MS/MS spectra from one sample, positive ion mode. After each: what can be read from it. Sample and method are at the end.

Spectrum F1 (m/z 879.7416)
major: 879.741 [precursor],81.070 [C6H9+],95.086 [C7H11+] | minor: 117.093,623.509,597.497,109.102 [C8H13+],115.077,135.118 [C10H15+],601.522 [C39H69O4+],99.082 [C6H11O+],83.086 [C6H11+],121.103 [C9H13+],575.508 [C37H67O4+],97.102 [C7H13+],598.501,87.045 [C4H7O2+],107.087 [C8H11+],123.118 [C9H15+],577.534,133.087,89.061,599.508 [C39H67O4+],97.066 [C6H9O+],173.155 [C10H21O2+],101.098,576.509,125.926
ID: Ion formula probably C55H100NaO6+. Observed at 368 s.

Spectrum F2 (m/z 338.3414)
major: 338.342 [precursor],83.086 [C6H11+],97.102 [C7H13+],95.086 [C7H11+],321.315,81.071 [C6H9+],303.304,135.117 [C10H15+],109.101 [C8H13+],111.117 [C8H15+],121.101 [C9H13+],149.132 [C11H17+ (C11H27NO lost)],111.081 [C7H11O+],114.092 [C6H12NO+],97.065 [C6H9O+],125.096 [C8H13O+],107.086 [C8H11+],93.070 [C7H9+],100.077 [C5H10NO+],85.103,123.118 [C9H15+],128.109 | minor: 304.312,163.150,139.113 [C9H15O+ (C13H29N lost)],284.301,86.061 [C4H8NO+],125.134 [C9H17+]
ID: Likely formula C22H43NO ([M+H]+, ion C22H44NO+). Likely class: Fatty Acyls. Observed at 373 s.

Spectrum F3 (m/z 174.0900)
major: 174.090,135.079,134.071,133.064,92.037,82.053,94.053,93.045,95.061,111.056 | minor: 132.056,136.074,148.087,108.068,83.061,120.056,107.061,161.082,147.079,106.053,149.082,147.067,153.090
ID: By mass alone: 134.071 C7H8N3+, 132.056 C7H6N3+, 120.056 C6H6N3+, 107.061 C6H7N2+, 95.061 C5H7N2+. Observed at 380 s.

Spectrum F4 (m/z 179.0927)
major: 137.082 [C6H9N4+ (C2H2O lost)],95.061 [C5H7N2+ (C3H4N2O lost)],179.093 [precursor],136.087 [C7H10N3+ (HNCO lost)],110.072 [C5H8N3+ (C3H3NO lost)],138.102,139.098,112.087 [C5H10N3+ (C3HNO lost)],116.972,97.076 [C5H9N2+ (C3H2N2O lost)] | minor: 122.072 [C6H8N3+ (C2H3NO lost)],120.056 [C6H6N3+ (C2H5NO lost)],162.102,96.056 [C4H6N3+ (C4H5NO lost)],111.092 [C6H11N2+ (C2N2O lost)],161.082 [C8H9N4+ (H2O lost)],138.086,111.969,81.045 [C4H5N2+ (C4H6N2O lost)],163.097,139.061 [C5H7N4O+ (C3H4 lost)],139.988,138.067 [C6H8N3O+ (C2H3N lost)],83.061 [C4H7N2+ (C4H4N2O lost)]
ID: Likely formula C8H10N4O ([M+H]+, ion C8H11N4O+). Observed at 381 s.

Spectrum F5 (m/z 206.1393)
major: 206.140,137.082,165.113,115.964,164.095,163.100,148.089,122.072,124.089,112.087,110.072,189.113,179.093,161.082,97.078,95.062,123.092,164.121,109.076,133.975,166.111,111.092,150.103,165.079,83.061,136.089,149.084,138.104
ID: Ion formula probably C10H16N5+. The call may need more than this one scan. Observed at 384 s.

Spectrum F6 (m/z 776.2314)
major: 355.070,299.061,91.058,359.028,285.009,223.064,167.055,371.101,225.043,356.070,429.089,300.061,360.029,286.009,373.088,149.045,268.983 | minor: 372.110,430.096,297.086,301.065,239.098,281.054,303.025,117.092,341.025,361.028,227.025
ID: Reads as siloxane background ion. Observed at 385 s.

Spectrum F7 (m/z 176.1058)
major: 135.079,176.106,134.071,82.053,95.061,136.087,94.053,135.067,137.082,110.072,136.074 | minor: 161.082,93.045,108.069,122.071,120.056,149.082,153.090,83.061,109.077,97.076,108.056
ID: By mass alone: 136.087 C7H10N3+, 134.071 C7H8N3+, 122.071 C6H8N3+, 120.056 C6H6N3+, 110.072 C5H8N3+. Observed at 386 s.

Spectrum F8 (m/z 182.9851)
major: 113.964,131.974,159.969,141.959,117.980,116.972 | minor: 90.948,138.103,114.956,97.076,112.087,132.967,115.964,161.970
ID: Reads as inorganic or metal-containing ion. Observed at 388 s.

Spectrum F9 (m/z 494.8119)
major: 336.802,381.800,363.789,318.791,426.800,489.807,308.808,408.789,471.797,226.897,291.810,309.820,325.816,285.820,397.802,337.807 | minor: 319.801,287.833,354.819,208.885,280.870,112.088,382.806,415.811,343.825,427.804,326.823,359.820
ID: Reads as inorganic or metal-containing ion. Observed at 394 s.

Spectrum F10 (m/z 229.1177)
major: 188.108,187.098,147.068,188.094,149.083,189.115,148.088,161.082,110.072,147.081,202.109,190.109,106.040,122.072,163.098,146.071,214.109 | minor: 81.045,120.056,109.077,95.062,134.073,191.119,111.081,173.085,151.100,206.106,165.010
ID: By mass alone: 146.071 C8H8N3+, 122.072 C6H8N3+, 120.056 C6H6N3+, 110.072 C5H8N3+, 81.045 C4H5N2+. Commonly read as 110.072 (histidine immonium), though other structures fit. Observed at 398 s.

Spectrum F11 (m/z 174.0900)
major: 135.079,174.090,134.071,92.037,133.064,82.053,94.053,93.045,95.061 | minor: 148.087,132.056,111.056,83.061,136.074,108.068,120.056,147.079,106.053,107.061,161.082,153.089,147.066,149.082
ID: By mass alone: 134.071 C7H8N3+, 132.056 C7H6N3+, 120.056 C6H6N3+, 107.061 C6H7N2+, 95.061 C5H7N2+. Observed at 408 s.

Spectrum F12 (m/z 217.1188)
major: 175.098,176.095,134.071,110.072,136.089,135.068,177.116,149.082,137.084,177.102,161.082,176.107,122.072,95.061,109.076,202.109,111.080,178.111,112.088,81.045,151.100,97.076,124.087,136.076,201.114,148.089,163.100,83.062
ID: By mass alone: 134.071 C7H8N3+, 124.087 C6H10N3+, 122.072 C6H8N3+, 110.072 C5H8N3+, 109.076 C6H9N2+, 97.076 C5H9N2+, 95.061 C5H7N2+, 81.045 C4H5N2+. Commonly read as 110.072 (histidine immonium), though other structures fit. Observed at 410 s.

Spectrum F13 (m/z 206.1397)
major: 137.082 [C6H9N4+ (C4H7N lost)],206.140 [precursor],115.964,165.113 [C8H13N4+ (C2H3N lost)],164.095,148.087 [C8H10N3+ (C2H6N2 lost)],124.087 [C6H10N3+ (C4H6N2 lost)],112.087 [C5H10N3+ (C5H6N2 lost)],179.093,110.072 [C5H8N3+ (C5H8N2 lost)],163.098 [C8H11N4+ (C2H5N lost)],95.061 [C5H7N2+ (C5H9N3 lost)],122.073,189.113,97.076 [C5H9N2+ (C5H7N3 lost)],161.082 [C8H9N4+ (C2H7N lost)],133.975,164.121,166.111,83.062,165.078,136.087 [C7H10N3+ (C3H6N2 lost)],150.105,149.084,109.076 [C6H9N2+ (C4H7N3 lost)],123.092 [C7H11N2+ (C3H5N3 lost)],111.092 [C6H11N2+ (C4H5N3 lost)],98.072 [C4H8N3+ (C6H8N2 lost)]
ID: Ion formula probably C10H16N5+. Observed at 410 s.

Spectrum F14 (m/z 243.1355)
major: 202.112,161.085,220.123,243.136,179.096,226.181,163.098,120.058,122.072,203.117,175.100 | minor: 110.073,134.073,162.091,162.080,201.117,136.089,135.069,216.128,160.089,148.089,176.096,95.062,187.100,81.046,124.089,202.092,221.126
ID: Composition C12H15N6+; not identified further. This ion alone may not settle the call. Some main peaks are unassigned, so the spectrum may be mixed. Observed at 411 s.

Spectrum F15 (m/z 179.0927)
major: 137.082 [C6H9N4+ (C2H2O lost)],95.061 [C5H7N2+ (C3H4N2O lost)],179.093 [precursor],136.087 [C7H10N3+ (HNCO lost)],138.102,110.072 [C5H8N3+ (C3H3NO lost)],116.972,139.098,97.076 [C5H9N2+ (C3H2N2O lost)],112.087 [C5H10N3+ (C3HNO lost)],122.072 [C6H8N3+ (C2H3NO lost)] | minor: 161.082 [C8H9N4+ (H2O lost)],96.056 [C4H6N3+ (C4H5NO lost)],162.102,111.092 [C6H11N2+ (C2N2O lost)],81.045 [C4H5N2+ (C4H6N2O lost)],120.056 [C6H6N3+ (C2H5NO lost)],111.969,138.086,139.988,121.076 [C7H9N2+ (CH2N2O lost)],163.097,138.067 [C6H8N3O+ (C2H3N lost)],98.072 [C4H8N3+ (C4H3NO lost)],109.076 [C6H9N2+ (C2H2N2O lost)],137.107,134.071 [C7H8N3+ (CH3NO lost)],83.061 [C4H7N2+ (C4H4N2O lost)]
ID: Likely formula C8H10N4O ([M+H]+, ion C8H11N4O+). Observed at 411 s.

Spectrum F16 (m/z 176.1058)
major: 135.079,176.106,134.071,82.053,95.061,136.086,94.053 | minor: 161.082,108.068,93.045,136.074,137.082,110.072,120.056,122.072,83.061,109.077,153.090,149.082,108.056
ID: By mass alone: 134.071 C7H8N3+, 122.072 C6H8N3+, 120.056 C6H6N3+, 110.072 C5H8N3+, 109.077 C6H9N2+. Observed at 414 s.

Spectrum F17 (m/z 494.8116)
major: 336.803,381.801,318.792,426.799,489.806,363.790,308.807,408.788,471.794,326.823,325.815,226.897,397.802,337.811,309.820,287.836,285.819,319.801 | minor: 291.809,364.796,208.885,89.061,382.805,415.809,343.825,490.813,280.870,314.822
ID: Reads as inorganic or metal-containing ion. Observed at 418 s.

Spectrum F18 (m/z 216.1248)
major: 175.098 [C9H11N4+ (C2H3N lost)],216.125 [precursor],134.071 [C7H8N3+ (C4H6N2 lost)],176.095,135.068,149.082 [C7H9N4+ (C4H5N lost)],176.107 [C9H12N4+•],177.100,110.072 [C5H8N3+ (C6H6N2 lost)],95.061 [C5H7N2+ (C6H7N3 lost)],173.083 [C9H9N4+ (C2H5N lost)],122.072 [C6H8N3+ (C5H6N2 lost)],136.089,107.061 [C6H7N2+ (C5H7N3 lost)],97.076 [C5H9N2+ (C6H5N3 lost)],148.087 [C8H10N3+ (C3H4N2 lost)],174.091 [C9H10N4+•],81.045 [C4H5N2+ (C7H9N3 lost)],109.076 [C6H9N2+ (C5H5N3 lost)],135.080 [C7H9N3+•],136.076 [C6H8N4+•],161.082 [C8H9N4+ (C3H5N lost)],177.115,200.095,120.057,190.111,137.084 [C6H9N4+ (C5H5N lost)],111.080
ID: Composition C11H14N5+; not identified further. A better scan would help confirm this. Observed at 419 s.

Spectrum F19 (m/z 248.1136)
major: 161.082 [C8H9N4+ (C3H5NO2 lost)],179.093 [C8H11N4O+ (C3H3NO lost)],137.082 [C6H9N4+ (C5H5NO2 lost)],124.087 [C6H10N3+ (C5H4N2O2 lost)],220.119 [C10H14N5O+ (CO lost)],112.087 [C5H10N3+ (C6H4N2O2 lost)],95.061 [C5H7N2+ (C6H7N3O2 lost)],202.109 [C10H12N5+ (CH2O2 lost)],163.100,207.091,162.088,110.073 [C5H8N3+ (C6H6N2O2 lost)] | minor: 165.079,111.093 [C6H11N2+ (C5H3N3O2 lost)],204.127,205.123,180.098,97.077 [C5H9N2+ (C6H5N3O2 lost)],136.089,189.116,122.073,149.084,98.073,206.143,109.077 [C6H9N2+ (C5H5N3O2 lost)],148.088 [C8H10N3+ (C3H4N2O2 lost)]
ID: Ion formula probably C11H14N5O2+. Observed at 420 s.

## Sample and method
Listed for the study as a whole: Homo sapiens, environmental samples
MS platform: Orbitrap (Q-Exactive)
Study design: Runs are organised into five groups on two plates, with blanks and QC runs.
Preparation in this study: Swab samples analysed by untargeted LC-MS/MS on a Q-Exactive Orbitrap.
Sample metadata: material: swab
